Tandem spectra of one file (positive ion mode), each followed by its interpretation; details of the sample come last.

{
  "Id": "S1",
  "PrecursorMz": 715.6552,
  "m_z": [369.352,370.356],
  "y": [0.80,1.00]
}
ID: Formula candidates: C42H87N2O6+, score 0.45. Retention 10.5 min.

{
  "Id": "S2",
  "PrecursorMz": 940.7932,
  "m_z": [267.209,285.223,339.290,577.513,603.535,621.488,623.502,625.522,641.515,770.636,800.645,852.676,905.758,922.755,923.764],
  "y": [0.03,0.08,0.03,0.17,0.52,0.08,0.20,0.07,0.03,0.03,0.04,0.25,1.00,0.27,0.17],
  "label": ["","C20H29O+","","","C39H71O4+","","C41H67O4+","C41H69O4+","","","","","C59H101O6+ (loss of H2O + NH3)","","C59H103O7+ (loss of NH3)"]
}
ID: Ion formula probably C59H106NO7+. Retention 9.5 min.

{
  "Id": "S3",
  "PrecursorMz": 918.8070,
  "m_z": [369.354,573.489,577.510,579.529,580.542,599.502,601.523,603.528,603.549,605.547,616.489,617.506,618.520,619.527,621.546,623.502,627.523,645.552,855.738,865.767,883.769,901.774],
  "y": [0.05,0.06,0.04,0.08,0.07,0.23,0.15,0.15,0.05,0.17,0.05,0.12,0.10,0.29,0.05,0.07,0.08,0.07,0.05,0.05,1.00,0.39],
  "label": ["C27H45+","C37H65O4+","","","","","","","","C39H73O4+","","C38H67NO5+•","","C39H71O5+","C39H73O5+","","C37H71O7+","","C55H99O6+ (loss of C2H9NO)","C57H101O5+ (loss of 2 H2O + NH3)","C57H103O6+ (loss of H2O + NH3)",""]
}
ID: Ion formula probably C57H108NO7+. Retention 9.7 min.

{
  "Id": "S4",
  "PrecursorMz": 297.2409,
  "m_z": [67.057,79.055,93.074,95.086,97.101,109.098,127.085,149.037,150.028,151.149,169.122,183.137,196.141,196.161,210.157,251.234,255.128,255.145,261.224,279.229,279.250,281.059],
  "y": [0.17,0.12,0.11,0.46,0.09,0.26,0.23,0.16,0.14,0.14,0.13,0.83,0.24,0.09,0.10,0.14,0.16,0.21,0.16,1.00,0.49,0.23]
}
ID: Fragments with one fitting formula: 97.101 C7H13+, 95.086 C7H11+, 79.055 C6H7+. Retention 9.6 min.

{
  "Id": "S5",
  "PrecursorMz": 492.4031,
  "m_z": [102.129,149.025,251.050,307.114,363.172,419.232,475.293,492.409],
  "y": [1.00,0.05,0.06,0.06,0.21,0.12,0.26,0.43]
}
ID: Ion formula probably C30H54NO4+. This spectrum alone may not be enough to confirm it. Estimated probability 0.67. Retention 9.8 min.

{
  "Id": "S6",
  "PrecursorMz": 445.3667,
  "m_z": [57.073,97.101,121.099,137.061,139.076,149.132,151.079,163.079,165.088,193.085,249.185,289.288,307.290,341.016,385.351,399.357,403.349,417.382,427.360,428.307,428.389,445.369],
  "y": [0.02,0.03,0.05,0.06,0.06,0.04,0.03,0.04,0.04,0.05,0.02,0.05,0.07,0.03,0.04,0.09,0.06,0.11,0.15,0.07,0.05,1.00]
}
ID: Ion formula probably C29H49O3+. Retention 10.0 min.

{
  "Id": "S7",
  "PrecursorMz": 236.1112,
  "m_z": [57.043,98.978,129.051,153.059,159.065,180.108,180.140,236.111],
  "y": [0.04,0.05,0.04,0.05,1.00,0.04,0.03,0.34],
  "label": ["","","","","C7H11O4+ (loss of C2H7NO2)","","","C9H18NO6+ precursor"]
}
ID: [M+NH4]+ of C9H14O6; probably triacetin, CC(=O)OCC(COC(C)=O)OC(C)=O or a near isomer. Estimated probability 0.77. Retention 9.7 min.
Structure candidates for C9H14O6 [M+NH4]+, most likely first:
  triacetin, CC(=O)OCC(COC(C)=O)OC(C)=O, p=0.39
  not listed, p=0.61

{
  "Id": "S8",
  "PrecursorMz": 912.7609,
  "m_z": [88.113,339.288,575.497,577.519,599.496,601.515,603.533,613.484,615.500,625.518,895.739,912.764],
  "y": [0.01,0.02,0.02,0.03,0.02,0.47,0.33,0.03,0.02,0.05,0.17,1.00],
  "label": ["","","","C37H69O4+","","C39H69O4+","C39H71O4+","C39H65O5+","","C41H69O4+","C57H99O7+ (loss of NH3)","C57H102NO7+ precursor"]
}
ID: Ion formula probably C57H102NO7+. Retention 9.8 min.

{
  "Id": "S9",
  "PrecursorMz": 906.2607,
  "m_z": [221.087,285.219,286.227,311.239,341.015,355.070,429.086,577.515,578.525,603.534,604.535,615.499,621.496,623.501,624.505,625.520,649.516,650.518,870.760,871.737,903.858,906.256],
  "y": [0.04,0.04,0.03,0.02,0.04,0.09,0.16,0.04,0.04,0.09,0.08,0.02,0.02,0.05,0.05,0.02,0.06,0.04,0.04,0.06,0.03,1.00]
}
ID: Likely siloxane background ion. A better scan would help confirm this. Estimated probability 0.93. Retention 9.4 min.

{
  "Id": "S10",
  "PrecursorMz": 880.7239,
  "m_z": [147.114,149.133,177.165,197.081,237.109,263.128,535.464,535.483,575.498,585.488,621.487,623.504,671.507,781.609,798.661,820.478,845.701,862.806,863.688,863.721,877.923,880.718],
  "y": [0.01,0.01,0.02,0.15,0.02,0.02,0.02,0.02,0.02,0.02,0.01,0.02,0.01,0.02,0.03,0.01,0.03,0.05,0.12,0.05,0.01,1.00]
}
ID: Fragments with one fitting formula: 149.133 C11H17+. Retention 9.9 min.

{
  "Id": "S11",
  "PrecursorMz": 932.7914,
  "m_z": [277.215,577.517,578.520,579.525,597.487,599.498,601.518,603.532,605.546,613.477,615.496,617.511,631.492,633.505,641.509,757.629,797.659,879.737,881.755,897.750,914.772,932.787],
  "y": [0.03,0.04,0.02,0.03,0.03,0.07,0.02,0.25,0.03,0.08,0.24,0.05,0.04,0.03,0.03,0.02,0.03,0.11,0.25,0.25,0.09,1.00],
  "label": ["C18H29O2+","C37H69O4+","","","","","C39H69O4+","C39H71O4+","","","C39H67O5+","C39H69O5+","C39H67O6+","C39H69O6+","","C48H85O6+","","","","C57H101O7+ (loss of H2O + NH3)","","C57H106NO8+ precursor"]
}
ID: The ion is C57H106NO8+. Estimated probability 0.99. Retention 9.3 min.

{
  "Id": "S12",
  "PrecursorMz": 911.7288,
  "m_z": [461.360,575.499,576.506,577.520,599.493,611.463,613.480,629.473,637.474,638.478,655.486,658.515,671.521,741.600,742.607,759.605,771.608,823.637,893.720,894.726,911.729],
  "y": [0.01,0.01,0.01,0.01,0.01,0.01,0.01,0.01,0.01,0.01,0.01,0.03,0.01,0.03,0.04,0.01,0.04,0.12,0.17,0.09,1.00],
  "label": ["","C35H68NaO4+","","","","C37H64NaO5+","","C37H66NaO6+","","","","","","","","","","C50H88NaO7+ (loss of C5H12O)","C55H98NaO7+ (loss of H2O)","C55H99NaO7+•","C55H100NaO8+ precursor"]
}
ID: Ion formula probably C55H100NaO8+. Retention 9.2 min.

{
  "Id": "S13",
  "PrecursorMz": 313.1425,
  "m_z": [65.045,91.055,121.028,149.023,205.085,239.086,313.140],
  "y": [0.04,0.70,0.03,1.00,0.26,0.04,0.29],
  "label": ["","C7H7+","","C8H5O3+","C12H13O3+","","C19H21O4+ precursor"]
}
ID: [M+H]+ of C19H20O4; probably Benzyl butyl phthalate, CCCCOC(=O)c1ccccc1C(=O)OCc1ccccc1 or a near isomer. Class: Benzene and substituted derivatives. Estimated probability 0.81. Retention 9.8 min.
Structure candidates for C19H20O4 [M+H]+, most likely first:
  Benzyl butyl phthalate, CCCCOC(=O)c1ccccc1C(=O)OCc1ccccc1, p=0.45
  not listed, p=0.55

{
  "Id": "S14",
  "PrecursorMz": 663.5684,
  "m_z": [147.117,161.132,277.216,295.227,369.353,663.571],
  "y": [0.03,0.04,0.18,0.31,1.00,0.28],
  "label": ["","","C18H29O2+","C18H31O3+","C27H45+","C45H75O3+ precursor"]
}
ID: Likely formula C45H74O3 ([M+H]+, ion C45H75O3+). Class: Steroids and steroid derivatives. Estimated probability 1.00. Retention 9.5 min.
Structure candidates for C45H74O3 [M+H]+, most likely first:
  CCCCCc1oc(CCCCCCC(=O)OC2CCC3(C)C(=CCC4C3CCC3(C)C(C(C)CCCC(C)C)CCC43)C2)c(C)c1C, p=0.14
  not listed, p=0.86

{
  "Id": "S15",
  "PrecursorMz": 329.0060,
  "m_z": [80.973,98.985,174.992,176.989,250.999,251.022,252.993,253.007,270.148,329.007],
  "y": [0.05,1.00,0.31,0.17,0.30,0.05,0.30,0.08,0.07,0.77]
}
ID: Ion formula probably C9H19Cl3O4P+. The selected precursor is its M+2 isotope peak. Retention 9.6 min.

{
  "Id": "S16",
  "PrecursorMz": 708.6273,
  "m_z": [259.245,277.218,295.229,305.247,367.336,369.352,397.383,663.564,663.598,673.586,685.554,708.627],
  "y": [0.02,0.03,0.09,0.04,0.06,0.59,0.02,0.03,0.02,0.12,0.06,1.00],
  "label": ["","C18H29O2+","C21H29N+•","C20H33O2+","C27H43+","C27H45+","","","","","","C47H82NO3+ precursor"]
}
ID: Tentatively CCCc1oc(CCCCCCCCCCC(=O)OC2CCC3(C)C(=CCC4C3CCC3(C)C(C(C)CCCC(C)C)CCC43)C2)c(C)c1C or a related isomer (C47H78O3, [M+NH4]+). Class: Steroids and steroid derivatives. Estimated probability 0.52. Retention 9.5 min.

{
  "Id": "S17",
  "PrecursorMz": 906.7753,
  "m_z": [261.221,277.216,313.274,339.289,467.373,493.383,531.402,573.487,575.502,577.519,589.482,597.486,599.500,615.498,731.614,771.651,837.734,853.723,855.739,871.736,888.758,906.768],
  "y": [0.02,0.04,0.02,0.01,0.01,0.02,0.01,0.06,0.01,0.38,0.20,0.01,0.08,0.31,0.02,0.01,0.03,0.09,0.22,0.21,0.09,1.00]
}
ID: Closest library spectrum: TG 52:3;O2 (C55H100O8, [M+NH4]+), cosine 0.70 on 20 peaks; too weak to name it. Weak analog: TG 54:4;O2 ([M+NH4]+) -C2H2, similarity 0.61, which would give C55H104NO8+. Neutral losses: H2O + NH3 to 871.736. Retention 9.2 min.

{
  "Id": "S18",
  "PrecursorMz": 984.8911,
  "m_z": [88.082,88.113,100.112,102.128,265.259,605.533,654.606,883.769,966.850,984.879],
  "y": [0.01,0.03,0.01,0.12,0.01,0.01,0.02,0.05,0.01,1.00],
  "label": ["","","C6H14N+","C6H16N+","","","C40H80NO5+","C57H103O6+","",""]
}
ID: Ion formula probably C63H118NO6+. Estimated probability 0.61. Retention 10.5 min.

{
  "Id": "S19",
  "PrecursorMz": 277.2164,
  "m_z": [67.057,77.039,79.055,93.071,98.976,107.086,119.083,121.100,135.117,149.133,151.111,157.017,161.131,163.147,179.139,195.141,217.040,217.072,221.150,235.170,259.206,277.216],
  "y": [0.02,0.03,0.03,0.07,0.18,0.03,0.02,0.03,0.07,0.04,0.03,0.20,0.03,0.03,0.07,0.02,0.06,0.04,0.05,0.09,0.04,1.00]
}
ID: The ion is C18H29O2+. Another ion of the same compound would help confirm this. Retention 9.5 min.

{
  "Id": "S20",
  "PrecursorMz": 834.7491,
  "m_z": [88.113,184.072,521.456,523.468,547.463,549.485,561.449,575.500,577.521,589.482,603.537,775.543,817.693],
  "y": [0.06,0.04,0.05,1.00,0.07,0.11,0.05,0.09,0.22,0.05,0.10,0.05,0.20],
  "label": ["","","C33H61O4+","C33H63O4+","","C35H65O4+","","C37H67O4+","C37H69O4+","","C39H71O4+","",""]
}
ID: Ion formula probably C52H100NO6+. Estimated probability 0.63. Retention 9.6 min.

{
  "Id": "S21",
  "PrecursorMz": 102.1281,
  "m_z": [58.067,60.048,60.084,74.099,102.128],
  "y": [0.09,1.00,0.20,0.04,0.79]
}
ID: Ion formula probably C6H16N+. Some main peaks are unassigned, so the spectrum may be mixed. Retention 9.7 min.

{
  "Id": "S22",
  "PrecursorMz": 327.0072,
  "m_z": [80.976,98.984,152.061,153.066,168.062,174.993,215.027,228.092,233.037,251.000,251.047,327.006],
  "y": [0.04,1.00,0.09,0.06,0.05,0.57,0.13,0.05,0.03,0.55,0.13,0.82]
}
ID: Likely formula C9H18Cl3O4P ([M+H]+, ion C9H19Cl3O4P+). Retention 9.6 min.

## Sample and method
Sample origin: Homo sapiens
Run details: material: plasma
Title: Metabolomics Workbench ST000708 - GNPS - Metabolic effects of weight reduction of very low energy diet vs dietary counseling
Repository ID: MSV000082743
